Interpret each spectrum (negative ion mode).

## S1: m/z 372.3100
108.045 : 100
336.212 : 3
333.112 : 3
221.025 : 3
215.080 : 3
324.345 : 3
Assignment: Formula candidates: C21H42NO4- (48% of fragment height). The first would be C21H43NO4 as [M-H]-. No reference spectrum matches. The spectrum may be mixed. Retention time: 3.5 min. Collision energy 35.

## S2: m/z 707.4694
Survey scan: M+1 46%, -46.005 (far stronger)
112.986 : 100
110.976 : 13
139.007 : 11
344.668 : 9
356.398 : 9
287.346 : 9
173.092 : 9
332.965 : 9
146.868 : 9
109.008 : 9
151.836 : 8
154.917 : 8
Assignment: Best ion formula, uncertain: C40H67O10-. This scan alone may not settle the call. Some main peaks are unassigned, so the spectrum may be mixed. Retention time: 3.5 min. Collision energy 35.

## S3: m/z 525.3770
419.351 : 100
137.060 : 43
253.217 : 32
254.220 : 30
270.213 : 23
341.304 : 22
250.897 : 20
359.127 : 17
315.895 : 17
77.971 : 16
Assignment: Ion formula C30H53O7-; adduct and structure open. This scan alone may not settle the call. Retention time: 3.5 min. Collision energy 35.
Peak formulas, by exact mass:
m/z 419.351 C27H47O3-
m/z 341.304 C21H41O3-
m/z 253.217 C16H29O2-
m/z 137.060 C8H9O2-

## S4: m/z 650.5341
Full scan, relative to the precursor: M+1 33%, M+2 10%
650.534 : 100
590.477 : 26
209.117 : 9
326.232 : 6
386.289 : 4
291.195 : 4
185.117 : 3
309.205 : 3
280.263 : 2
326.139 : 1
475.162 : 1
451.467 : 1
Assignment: Best ion formula, uncertain: C39H72NO6-. Retention time: 3.5 min. Collision energy 35.
Peak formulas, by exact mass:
m/z 650.534 precursor
m/z 590.477 C36H64NO5-
m/z 386.289 C21H40NO5-
m/z 326.232 C18H32NO4-
m/z 309.205 C18H29O4-
m/z 291.195 C18H27O3-
m/z 280.263 C18H34NO-
m/z 209.117 C12H17O3-
m/z 185.117 C10H17O3-

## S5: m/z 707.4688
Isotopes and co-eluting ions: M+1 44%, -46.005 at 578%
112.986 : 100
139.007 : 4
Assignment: Best ion formula, uncertain: C40H67O10-. This scan alone may not settle the call. Some main peaks are unassigned, so the spectrum may be mixed. Retention time: 3.5 min. Collision energy 35.

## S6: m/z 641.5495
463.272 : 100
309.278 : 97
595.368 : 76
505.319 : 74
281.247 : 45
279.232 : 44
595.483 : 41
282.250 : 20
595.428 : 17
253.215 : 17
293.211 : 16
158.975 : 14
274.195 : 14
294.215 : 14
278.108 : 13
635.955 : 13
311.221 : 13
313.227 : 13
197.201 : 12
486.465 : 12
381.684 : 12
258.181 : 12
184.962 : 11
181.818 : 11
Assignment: Ion formula C42H73O4-; adduct and structure open. This scan alone may not settle the call. Some main peaks are unassigned, so the spectrum may be mixed. The spectrum may be mixed. Retention time: 3.5 min. Collision energy 35.

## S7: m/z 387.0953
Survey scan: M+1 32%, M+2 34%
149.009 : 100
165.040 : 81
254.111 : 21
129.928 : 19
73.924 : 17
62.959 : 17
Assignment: Formula candidates: C18H19N4O2S2- (65% of fragment height). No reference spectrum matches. Retention time: 3.5 min. Collision energy 35.

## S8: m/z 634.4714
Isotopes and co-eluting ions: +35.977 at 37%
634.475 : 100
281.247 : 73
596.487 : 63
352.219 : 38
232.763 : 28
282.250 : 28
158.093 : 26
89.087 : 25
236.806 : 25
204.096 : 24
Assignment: Best ion formula, uncertain: C34H68NO7S-. Another ion of the same compound would help confirm this. Retention time: 3.5 min. Collision energy 35.

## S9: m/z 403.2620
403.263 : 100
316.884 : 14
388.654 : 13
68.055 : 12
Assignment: Ion formula C28H35O2-; adduct and structure open. This scan alone may not settle the call. The spectrum may be mixed. Retention time: 3.6 min. Collision energy 35.

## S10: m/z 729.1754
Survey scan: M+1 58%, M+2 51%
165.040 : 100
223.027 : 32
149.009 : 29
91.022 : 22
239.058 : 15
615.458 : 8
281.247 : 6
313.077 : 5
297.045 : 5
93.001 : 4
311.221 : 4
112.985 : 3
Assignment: Formula candidates: C24H41O23S- (85% of fragment height). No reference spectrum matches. Retention time: 3.6 min. Collision energy 35.

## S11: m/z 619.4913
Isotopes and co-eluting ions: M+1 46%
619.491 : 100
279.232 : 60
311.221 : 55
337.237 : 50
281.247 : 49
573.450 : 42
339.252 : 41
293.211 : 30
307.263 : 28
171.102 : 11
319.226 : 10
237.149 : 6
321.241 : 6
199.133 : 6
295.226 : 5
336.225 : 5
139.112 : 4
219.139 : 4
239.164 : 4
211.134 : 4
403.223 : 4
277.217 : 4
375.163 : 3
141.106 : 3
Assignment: Best ion formula, uncertain: C38H67O6-. Retention time: 3.6 min. Collision energy 35.
Peak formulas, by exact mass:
m/z 619.491 precursor
m/z 573.450 C36H61O5-
m/z 339.252 C20H35O4-
m/z 337.237 C20H33O4-
m/z 321.241 C20H33O3-
m/z 319.226 C20H31O3-
m/z 311.221 C18H31O4-
m/z 307.263 C20H35O2-
m/z 295.226 C18H31O3-
m/z 293.211 C18H29O3-
m/z 281.247 C18H33O2-
m/z 279.232 C18H31O2-
m/z 277.217 C18H29O2-
m/z 239.164 C14H23O3-
m/z 237.149 C14H21O3-
m/z 219.139 C14H19O2-
m/z 211.134 C12H19O3-
m/z 199.133 C11H19O3-
m/z 171.102 C9H15O3-
m/z 139.112 C9H15O-

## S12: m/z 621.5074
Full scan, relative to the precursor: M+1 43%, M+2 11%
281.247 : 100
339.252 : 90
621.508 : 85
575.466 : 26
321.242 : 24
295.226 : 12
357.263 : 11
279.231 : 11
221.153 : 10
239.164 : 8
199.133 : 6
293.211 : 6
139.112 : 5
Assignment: Best ion formula, uncertain: C38H69O6-. Retention time: 3.6 min. Collision energy 35.
Peak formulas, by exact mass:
m/z 621.508 precursor
m/z 575.466 C36H63O5-
m/z 357.263 C20H37O5-
m/z 339.252 C20H35O4-
m/z 321.242 C20H33O3-
m/z 295.226 C18H31O3-
m/z 293.211 C18H29O3-
m/z 281.247 C18H33O2-
m/z 279.231 C18H31O2-
m/z 239.164 C14H23O3-
m/z 221.153 C14H21O2-
m/z 199.133 C11H19O3-
m/z 139.112 C9H15O-

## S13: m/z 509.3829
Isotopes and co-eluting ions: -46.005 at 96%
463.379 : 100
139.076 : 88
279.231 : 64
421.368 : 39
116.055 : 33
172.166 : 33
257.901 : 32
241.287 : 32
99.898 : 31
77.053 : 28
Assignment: Best ion formula, uncertain: C30H53O6-. Retention time: 3.6 min. Collision energy 35.
Peak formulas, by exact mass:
m/z 463.379 C29H51O4-
m/z 421.368 C27H49O3-
m/z 279.231 C18H31O2-
m/z 241.287 C17H37-
m/z 139.076 C8H11O2-

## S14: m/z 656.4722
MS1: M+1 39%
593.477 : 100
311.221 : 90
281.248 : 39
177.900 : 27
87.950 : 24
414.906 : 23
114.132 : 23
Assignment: Formula candidates: C36H66NO9- (57% of fragment height). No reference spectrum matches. Retention time: 3.6 min. Collision energy 35.

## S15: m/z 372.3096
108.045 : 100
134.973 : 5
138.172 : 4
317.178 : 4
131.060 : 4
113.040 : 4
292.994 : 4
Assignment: Formula candidates: C21H42NO4- (63% of fragment height). The first would be C21H43NO4 as [M-H]-. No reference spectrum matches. Retention time: 3.6 min. Collision energy 35.

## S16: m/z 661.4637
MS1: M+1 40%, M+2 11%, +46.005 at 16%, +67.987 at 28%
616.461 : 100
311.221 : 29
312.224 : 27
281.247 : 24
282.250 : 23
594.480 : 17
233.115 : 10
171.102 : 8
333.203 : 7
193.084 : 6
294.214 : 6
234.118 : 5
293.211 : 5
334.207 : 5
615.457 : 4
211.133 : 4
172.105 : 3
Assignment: Best ion formula, uncertain: C37H66NaO8-. Another ion of the same compound would help confirm this. Retention time: 3.6 min. Collision energy 35.
Peak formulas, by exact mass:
m/z 233.115 C12H18NaO3-
m/z 193.084 C9H14NaO3-
m/z 171.102 C9H15O3-

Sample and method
Organism or sample type: Homo sapiens
MS platform: Obitrap ID-X Tribrid
Study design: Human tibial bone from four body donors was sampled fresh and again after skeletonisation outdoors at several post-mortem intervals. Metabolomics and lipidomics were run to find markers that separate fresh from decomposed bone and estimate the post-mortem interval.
Sample metadata: time: 872 days post-mortem; material: tibial bone; method: HILIC, negative ESI, metabolomics; clinical group: deceased body donor; decomposition stage: Skeletonised
Project: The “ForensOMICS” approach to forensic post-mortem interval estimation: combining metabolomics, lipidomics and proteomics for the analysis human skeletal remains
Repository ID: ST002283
